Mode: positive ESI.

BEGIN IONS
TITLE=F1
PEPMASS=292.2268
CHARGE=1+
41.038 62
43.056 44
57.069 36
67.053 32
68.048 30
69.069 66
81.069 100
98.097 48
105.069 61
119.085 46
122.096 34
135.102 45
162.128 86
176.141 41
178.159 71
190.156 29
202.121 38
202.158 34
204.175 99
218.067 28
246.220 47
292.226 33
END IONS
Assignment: The ion is C18H30NO2+. Retention 94 s.

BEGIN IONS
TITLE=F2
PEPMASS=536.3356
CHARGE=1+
41.038 5 C3H5+
45.032 5
58.064 6
60.081 10 C3H10N+
69.069 5 C5H9+
70.065 5 C4H8N+
86.096 48 C5H12N+
104.107 100 C5H14NO+
125.000 17 C2H6O4P+
149.133 5 C11H17+
166.063 9 C5H13NO3P+
184.073 91 C5H15NO4P+
288.057 14
END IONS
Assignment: A weak lead: LPC 18:2;O, C26H50NO8P, [M+H]+. Retention 105 s.

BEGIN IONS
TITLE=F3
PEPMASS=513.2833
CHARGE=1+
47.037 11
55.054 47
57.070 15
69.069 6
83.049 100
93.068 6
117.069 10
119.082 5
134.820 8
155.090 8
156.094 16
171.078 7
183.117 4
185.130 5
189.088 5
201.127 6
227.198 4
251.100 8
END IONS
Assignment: By mass alone: 117.069 C9H9+, 69.069 C5H9+, 57.070 C4H9+, 55.054 C4H7+. Retention 240 s.

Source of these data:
Organism: Thapsia garganica
Preparation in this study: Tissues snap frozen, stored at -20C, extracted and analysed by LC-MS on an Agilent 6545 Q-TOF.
Dataset: Thapsia Chemical Defense
